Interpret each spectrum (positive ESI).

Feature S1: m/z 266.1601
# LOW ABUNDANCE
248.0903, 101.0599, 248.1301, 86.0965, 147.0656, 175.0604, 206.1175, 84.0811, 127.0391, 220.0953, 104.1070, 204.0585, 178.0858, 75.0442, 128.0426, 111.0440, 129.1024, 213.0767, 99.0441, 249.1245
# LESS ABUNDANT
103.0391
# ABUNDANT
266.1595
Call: Losses from the precursor: C6H10O5 to 104.1070, C6H12O6 to 86.0965. Best ion formula, uncertain: C11H24NO6+. This scan alone may not settle the call. (p = 0.87). Elutes at 55 s.

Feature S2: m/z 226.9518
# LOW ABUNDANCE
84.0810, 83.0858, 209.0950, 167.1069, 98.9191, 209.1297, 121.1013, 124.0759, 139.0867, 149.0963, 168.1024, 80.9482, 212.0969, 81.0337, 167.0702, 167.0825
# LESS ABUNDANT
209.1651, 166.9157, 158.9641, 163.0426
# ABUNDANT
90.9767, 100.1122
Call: Reads as inorganic or metal-containing ion. This scan alone may not settle the call. (p = 0.78). Elutes at 48 s.

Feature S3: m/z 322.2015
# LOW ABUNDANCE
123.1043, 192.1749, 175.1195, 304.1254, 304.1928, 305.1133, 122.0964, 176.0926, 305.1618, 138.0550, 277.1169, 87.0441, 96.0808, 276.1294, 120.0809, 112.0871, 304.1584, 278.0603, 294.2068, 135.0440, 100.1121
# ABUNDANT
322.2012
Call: Losses from the precursor: CO to 294.2068. C18H28NO4+; most likely C18H27NO4 as [M+H]+. No structure assigned. (p = 0.76). Elutes at 63 s.

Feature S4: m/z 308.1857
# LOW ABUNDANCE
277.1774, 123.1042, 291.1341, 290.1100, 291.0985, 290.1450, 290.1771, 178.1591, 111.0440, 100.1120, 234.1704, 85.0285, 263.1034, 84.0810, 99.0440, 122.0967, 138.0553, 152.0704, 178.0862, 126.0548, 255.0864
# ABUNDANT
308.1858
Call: Best ion formula, uncertain: C17H26NO4+. Elutes at 61 s.

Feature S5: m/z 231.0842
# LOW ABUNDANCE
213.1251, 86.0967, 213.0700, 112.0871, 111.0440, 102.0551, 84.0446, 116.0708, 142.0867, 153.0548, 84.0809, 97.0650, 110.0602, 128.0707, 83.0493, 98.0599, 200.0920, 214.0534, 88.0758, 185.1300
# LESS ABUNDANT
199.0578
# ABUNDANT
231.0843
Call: Losses from the precursor: CH4O to 199.0578. Small ions: 128.0707 C6H10NO2+, 112.0871 C5H10N3+, 110.0602 C6H8NO+, 102.0551 C4H8NO2+, 98.0599 C5H8NO+, 88.0758 C4H10NO+, 84.0809 C5H10N+, 84.0446 C4H6NO+. Commonly read as 84.0446 (glutamate or glutamine fragment), though other structures fit. No formula scored well. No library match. Elutes at 56 s.

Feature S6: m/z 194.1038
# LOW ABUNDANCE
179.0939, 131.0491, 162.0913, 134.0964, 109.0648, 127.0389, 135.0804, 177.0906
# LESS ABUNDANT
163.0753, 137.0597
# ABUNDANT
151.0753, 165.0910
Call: Best ion formula, uncertain: C8H12N5O+. This scan alone may not settle the call. Elutes at 64 s.

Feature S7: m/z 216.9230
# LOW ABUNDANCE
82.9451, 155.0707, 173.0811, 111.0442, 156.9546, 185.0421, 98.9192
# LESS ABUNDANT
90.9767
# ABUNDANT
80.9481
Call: Reads as salt cluster ion (C2O2ClF3Na3+). (p = 0.97). Elutes at 48 s.

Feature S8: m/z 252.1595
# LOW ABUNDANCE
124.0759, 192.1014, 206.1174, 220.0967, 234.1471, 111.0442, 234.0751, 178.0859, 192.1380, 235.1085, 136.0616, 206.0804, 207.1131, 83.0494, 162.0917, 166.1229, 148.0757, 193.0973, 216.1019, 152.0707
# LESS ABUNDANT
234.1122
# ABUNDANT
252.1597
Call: Losses from the precursor: C2H6O to 206.1174, C2H4O2 to 192.1380. Assigned ions: 192.1014 C11H14NO2+, 124.0759 C7H10NO+. Best ion formula, uncertain: C14H22NO3+. Elutes at 69 s.

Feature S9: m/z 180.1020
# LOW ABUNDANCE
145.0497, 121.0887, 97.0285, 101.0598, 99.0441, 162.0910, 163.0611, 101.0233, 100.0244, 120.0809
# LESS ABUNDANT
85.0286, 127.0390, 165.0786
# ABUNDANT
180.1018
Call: Small ions: 162.0910 C10H12NO+, 101.0598 C5H9O2+, 99.0441 C5H7O2+, 97.0285 C5H5O2+, 85.0286 C4H5O2+. No formula scored well. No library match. Elutes at 49 s.

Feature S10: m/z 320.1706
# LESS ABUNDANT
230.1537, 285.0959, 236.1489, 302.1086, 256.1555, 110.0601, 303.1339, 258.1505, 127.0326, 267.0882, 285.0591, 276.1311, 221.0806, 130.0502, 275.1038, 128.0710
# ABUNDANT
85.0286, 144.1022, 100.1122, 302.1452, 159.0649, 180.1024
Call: Losses from the precursor: CH2O2 + H2O to 256.1555. Small ions: 144.1022 C7H14NO2+, 130.0502 C5H8NO3+, 128.0710 C6H10NO2+, 110.0601 C6H8NO+, 100.1122 C6H14N+, 85.0286 C4H5O2+. Formula candidates: C14H26NO7+, score 0.39. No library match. Elutes at 57 s.

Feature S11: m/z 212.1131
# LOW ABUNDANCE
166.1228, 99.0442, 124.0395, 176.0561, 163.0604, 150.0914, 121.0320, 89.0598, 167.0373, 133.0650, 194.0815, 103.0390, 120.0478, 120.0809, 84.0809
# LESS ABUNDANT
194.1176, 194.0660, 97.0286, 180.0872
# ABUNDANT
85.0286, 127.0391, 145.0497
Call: Peaks explained: 127.0391 C6H7O3+, 85.0286 C4H5O2+. [M+NH4]+ of C7H14O6; a weak lead is Methyl beta-galactoside, COC1OC(CO)C(O)C(O)C1O or something close to it. (p = 0.67). Elutes at 55 s.
Candidates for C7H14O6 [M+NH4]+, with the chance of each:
  Methyl beta-galactoside, COC1OC(CO)C(O)C(O)C1O (0.67)
  Methyl alpha-glucofuranoside, COC1OC(C(O)CO)C(O)C1O (0.05)
  methyl alpha-fructofuranoside, COC1(CO)OC(CO)C(O)C1O (0.04)
  2-(hydroxymethyl)-5-methoxyoxane-3,4,5-triol, COC1(O)COC(CO)C(O)C1O (0.03)
  other (0.21)

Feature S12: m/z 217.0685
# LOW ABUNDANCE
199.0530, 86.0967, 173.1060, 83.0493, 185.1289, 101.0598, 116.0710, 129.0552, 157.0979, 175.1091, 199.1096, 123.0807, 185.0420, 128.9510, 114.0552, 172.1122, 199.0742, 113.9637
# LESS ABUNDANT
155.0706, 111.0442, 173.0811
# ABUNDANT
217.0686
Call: Losses from the precursor: CH4O to 185.0420. Small ions: 114.0552 C5H8NO2+, 101.0598 C5H9O2+. No formula scored well. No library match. Elutes at 51 s.

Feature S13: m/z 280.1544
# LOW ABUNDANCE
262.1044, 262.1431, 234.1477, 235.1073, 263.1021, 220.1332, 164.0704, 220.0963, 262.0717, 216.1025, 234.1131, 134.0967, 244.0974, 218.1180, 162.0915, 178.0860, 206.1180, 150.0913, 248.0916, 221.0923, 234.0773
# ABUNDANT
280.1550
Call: Losses from the precursor: H2O to 262.1431, C2H6O to 234.1131, C2H4O2 to 220.1332, C6H10O4 to 134.0967. The ion is C15H22NO4+. (p = 0.95). Elutes at 68 s.

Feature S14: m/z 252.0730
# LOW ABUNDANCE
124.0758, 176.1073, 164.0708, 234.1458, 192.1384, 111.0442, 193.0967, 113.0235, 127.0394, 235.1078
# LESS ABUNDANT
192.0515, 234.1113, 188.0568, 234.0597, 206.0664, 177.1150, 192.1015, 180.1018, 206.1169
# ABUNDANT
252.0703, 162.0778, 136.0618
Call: Losses from the precursor: C2H4O2 to 192.0515, CH2O2 + H2O to 188.0568. Tentatively 2-(9H-purin-6-ylamino)butanedioic acid, O=C(O)CC(Nc1ncnc2[nH]cnc12)C(=O)O (C9H9N5O4, [M+H]+). Likely class: Carboxylic acids and derivatives. (p = 0.70). Elutes at 57 s.
Candidates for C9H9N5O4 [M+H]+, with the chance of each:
  2-(9H-purin-6-ylamino)butanedioic acid, O=C(O)CC(Nc1ncnc2[nH]cnc12)C(=O)O (0.70)
  other (0.30)

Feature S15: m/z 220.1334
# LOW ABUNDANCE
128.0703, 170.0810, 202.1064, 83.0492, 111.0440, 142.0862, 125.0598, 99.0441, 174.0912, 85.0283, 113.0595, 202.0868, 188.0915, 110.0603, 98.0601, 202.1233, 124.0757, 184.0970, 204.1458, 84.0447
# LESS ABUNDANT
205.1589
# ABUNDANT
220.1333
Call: Losses from the precursor: C6H6 to 142.0862. Main product ions: 128.0703 C6H10NO2+, 111.0440 C6H7O2+, 83.0492 C5H7O+. The ion is C13H18NO2+. Elutes at 53 s.

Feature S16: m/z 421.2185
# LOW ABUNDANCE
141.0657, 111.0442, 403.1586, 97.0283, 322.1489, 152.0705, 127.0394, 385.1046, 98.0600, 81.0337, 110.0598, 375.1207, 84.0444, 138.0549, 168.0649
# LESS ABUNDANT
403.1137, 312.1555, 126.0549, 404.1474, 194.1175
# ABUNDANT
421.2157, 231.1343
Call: Small ions: 152.0705 C8H10NO2+, 141.0657 C6H9N2O2+, 127.0394 C6H7O3+, 126.0549 C6H8NO2+, 111.0442 C6H7O2+, 98.0600 C5H8NO+, 97.0283 C5H5O2+, 81.0337 C5H5O+. Formula candidates: C18H33N2O9+, score 0.14. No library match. Elutes at 60 s.

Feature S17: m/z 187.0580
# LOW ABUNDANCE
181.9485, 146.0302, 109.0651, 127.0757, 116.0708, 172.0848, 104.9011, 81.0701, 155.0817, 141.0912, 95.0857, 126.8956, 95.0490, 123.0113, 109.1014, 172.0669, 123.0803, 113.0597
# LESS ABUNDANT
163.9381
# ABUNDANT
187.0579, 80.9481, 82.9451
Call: Best ion formula, uncertain: C6H12NaO5+. This scan alone may not settle the call. Some main peaks are unassigned, so the spectrum may be mixed. Elutes at 47 s.

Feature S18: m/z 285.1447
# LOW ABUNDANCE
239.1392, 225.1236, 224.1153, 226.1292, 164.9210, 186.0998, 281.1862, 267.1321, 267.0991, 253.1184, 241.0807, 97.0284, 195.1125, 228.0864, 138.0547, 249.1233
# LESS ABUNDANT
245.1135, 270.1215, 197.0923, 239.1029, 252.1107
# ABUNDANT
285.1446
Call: Losses from the precursor: CH4O to 253.1184, CH2O2 to 239.1392, C2H6O to 239.1029, C2H4O2 to 225.1236. [M+H]+ of C13H20N2O5, probably Palythene, CC=CNC1=C(OC)C(=NCC(=O)O)CC(O)(CO)C1. Likely class: Carboxylic acids and derivatives. (p = 0.72). Elutes at 50 s.
Candidates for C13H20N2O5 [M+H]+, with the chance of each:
  Palythene, CC=CNC1=C(OC)C(=NCC(=O)O)CC(O)(CO)C1 (0.72)
  other (0.28)

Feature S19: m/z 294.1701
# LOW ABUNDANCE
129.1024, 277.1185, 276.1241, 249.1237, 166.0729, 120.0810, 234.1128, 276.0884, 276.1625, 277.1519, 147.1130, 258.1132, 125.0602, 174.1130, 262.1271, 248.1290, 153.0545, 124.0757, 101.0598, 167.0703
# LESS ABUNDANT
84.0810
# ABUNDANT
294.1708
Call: Best ion formula, uncertain: C16H24NO4+. Elutes at 68 s.

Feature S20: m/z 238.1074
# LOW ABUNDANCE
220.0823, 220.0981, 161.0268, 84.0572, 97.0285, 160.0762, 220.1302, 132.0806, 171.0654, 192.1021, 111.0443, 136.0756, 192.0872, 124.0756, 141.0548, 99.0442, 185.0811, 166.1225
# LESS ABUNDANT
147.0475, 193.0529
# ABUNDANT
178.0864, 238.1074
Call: Losses from the precursor: C2H4O2 to 178.0864. C12H16NO4+; most likely C12H15NO4 as [M+H]+. No structure assigned. (p = 0.89). Elutes at 58 s.

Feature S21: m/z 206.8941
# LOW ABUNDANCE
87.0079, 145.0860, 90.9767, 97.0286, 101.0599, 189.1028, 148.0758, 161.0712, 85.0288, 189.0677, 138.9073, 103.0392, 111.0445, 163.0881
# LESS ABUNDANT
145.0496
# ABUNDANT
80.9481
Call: Reads as salt cluster ion (CHO2Cl2Na4+). (p = 0.93). Elutes at 48 s.

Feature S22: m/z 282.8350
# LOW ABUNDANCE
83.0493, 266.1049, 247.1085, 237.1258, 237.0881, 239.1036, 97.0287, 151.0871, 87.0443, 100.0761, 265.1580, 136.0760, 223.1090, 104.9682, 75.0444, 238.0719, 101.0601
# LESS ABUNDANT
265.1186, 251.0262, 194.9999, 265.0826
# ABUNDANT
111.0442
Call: Reads as inorganic or metal-containing ion. This scan alone may not settle the call. (p = 0.78). Elutes at 50 s.

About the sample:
Source given for the study: Ocean Environmental Samples
Acquired on: Q Exactive
Method: Q Exactive
Data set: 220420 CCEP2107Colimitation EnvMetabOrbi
